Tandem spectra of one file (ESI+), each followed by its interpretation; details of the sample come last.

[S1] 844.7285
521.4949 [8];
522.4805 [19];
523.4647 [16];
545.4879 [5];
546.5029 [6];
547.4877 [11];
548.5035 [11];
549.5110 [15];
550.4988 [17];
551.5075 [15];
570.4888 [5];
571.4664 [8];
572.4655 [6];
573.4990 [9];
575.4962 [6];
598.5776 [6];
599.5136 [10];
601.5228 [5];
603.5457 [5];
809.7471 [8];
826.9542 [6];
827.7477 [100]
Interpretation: Best ion formula, uncertain: C53H96NO6+. The selected precursor is its M+2 isotope peak. It comes off at 1589 s.

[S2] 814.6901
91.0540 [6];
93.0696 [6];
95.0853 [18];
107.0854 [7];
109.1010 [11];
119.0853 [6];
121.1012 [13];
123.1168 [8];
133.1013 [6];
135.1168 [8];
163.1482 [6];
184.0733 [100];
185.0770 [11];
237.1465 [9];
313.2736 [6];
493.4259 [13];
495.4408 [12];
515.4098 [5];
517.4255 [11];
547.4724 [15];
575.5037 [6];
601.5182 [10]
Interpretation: Low-mass fragments fit 163.1482 C12H19+, 135.1168 C10H15+, 133.1013 C10H13+, 123.1168 C9H15+, 121.1012 C9H13+, 119.0853 C9H11+, 109.1010 C8H13+, 107.0854 C8H11+, 95.0853 C7H11+, 93.0696 C7H9+, 91.0540 C7H7+. Formula: undetermined. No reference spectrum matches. It comes off at 1562 s.

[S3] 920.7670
573.4976 [14];
597.5243 [6] C40H69O3+;
599.5054 [66];
601.5565 [6] C40H73O3+;
621.5307 [5];
623.5383 [34] C42H71O3+;
625.5555 [9] C42H73O3+;
649.5442 [17] C43H71NO3+•;
885.7667 [8];
903.7368 [100]
Interpretation: Best ion formula, uncertain: C59H102NO6+. (p = 0.87). It comes off at 1598 s.

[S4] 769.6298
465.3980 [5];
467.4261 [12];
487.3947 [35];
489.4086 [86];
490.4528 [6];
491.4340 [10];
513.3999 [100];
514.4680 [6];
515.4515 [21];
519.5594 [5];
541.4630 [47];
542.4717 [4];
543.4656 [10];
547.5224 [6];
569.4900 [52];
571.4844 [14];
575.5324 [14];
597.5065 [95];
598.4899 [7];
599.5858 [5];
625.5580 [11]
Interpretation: Best ion formula, uncertain: C47H86NaO6+. A better scan would help confirm this. It comes off at 1564 s.

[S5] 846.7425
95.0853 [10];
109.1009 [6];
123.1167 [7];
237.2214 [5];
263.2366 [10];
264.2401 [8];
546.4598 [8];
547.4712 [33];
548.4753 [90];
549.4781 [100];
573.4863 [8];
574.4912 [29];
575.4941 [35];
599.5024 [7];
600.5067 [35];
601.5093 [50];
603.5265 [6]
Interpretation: The ion is C53H98NO6+. The selected precursor is its M+2 isotope peak. It comes off at 1604 s.

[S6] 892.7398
285.2526 [8];
311.2631 [7];
313.2935 [6];
315.2030 [14];
317.2411 [13];
545.4791 [6] C32H65O6+;
547.5132 [100] C39H65N+•;
571.5085 [53] C38H67O3+;
573.6251 [30];
593.5228 [7];
595.5074 [13] C40H67O3+;
597.6080 [15];
599.5755 [9] C41H75O2+;
619.5375 [16];
621.5294 [9];
623.5889 [6];
625.5895 [8] C43H77O2+;
635.5278 [10];
636.5766 [5];
647.5480 [15] C40H73NO5+•;
857.7679 [7];
875.7859 [87]
Interpretation: Best ion formula, uncertain: C57H98NO6+. A better scan would help confirm this. (p = 0.74). It comes off at 1587 s.

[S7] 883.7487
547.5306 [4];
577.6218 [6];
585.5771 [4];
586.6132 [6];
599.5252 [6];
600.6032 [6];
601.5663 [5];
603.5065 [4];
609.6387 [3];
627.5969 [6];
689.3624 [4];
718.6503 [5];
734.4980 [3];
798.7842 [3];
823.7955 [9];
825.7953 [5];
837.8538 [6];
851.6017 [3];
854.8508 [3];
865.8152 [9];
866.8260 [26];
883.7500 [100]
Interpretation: The ion is C55H99N2O6+. This ion alone may not settle the call. It comes off at 1580 s.

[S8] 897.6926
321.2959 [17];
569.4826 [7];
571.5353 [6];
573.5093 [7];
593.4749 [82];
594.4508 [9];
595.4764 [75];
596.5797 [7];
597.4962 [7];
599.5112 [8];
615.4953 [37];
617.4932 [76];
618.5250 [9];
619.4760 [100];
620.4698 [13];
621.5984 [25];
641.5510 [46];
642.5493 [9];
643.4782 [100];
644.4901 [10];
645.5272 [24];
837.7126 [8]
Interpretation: Best ion formula, uncertain: C57H94NaO6+. A better scan would help confirm this. It comes off at 1575 s.

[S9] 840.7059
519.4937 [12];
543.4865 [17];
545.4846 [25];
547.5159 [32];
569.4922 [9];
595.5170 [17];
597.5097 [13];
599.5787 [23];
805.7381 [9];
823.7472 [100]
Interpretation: Best ion formula, uncertain: C53H94NO6+. It comes off at 1556 s.

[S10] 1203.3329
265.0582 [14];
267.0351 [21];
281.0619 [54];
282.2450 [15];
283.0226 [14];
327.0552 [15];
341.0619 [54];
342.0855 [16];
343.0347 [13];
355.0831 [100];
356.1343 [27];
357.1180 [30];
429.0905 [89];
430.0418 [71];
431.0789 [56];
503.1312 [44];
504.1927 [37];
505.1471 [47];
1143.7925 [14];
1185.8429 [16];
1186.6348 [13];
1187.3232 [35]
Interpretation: Likely siloxane background ion. A better scan would help confirm this. (p = 0.93). It comes off at 1553 s.

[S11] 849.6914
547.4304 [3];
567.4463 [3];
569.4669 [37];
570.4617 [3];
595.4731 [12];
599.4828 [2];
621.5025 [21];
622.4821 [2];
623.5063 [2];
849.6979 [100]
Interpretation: The ion is C53H94NaO6+. A better scan would help confirm this. It comes off at 1604 s.

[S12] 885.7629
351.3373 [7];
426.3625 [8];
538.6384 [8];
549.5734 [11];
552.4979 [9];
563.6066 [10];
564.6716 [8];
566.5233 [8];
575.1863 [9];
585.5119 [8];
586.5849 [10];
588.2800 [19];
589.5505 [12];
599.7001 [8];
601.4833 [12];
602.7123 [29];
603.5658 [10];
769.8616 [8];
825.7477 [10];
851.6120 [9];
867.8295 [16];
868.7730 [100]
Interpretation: Best ion formula, uncertain: C55H101N2O6+. This ion alone may not settle the call. It comes off at 1606 s.

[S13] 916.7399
91.0539 [18] C7H7+;
93.0696 [16] C7H9+;
95.0853 [18] C7H11+;
105.0697 [13] C8H9+;
107.0854 [14] C8H11+;
109.1010 [12] C8H13+;
119.0854 [17] C9H11+;
121.1011 [19] C9H13+;
131.0855 [14] C10H11+;
133.1013 [15] C10H13+;
135.1168 [12] C10H15+;
147.1168 [11] C11H15+;
315.1930 [100];
316.1963 [19];
317.2085 [100];
318.2121 [20];
337.2737 [17] C21H37O3+;
597.4883 [16] C39H65O4+;
621.4858 [18] C41H65O4+;
633.4489 [20] C41H61O5+;
635.4639 [30] C41H63O5+;
636.4683 [15]
Interpretation: Best ion formula, uncertain: C59H98NO6+. (p = 0.69). It comes off at 1556 s.

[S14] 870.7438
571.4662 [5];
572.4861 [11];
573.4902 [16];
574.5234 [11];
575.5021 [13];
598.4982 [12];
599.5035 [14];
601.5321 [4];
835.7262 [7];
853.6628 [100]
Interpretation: Best ion formula, uncertain: C55H98NO6+. The selected precursor is its M+2 isotope peak. It comes off at 1582 s.

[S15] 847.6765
545.5106 [8];
547.5401 [9] C35H72NaO2+;
565.5117 [10];
567.4786 [100] C38H63O3+;
568.5778 [6];
569.5246 [96] C37H70NaO2+;
570.5250 [4];
571.5907 [4];
593.5142 [54] C37H69O5+;
595.5225 [14];
597.5324 [8];
619.5231 [80];
620.5193 [4];
621.5463 [27] C39H73O5+
Interpretation: Best ion formula, uncertain: C53H92NaO6+. It comes off at 1578 s.

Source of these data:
Acquired on: LTQ Velos ETD
Method: LC-MS/MS lipidomics positive mode
Run type: pooled QC
Study: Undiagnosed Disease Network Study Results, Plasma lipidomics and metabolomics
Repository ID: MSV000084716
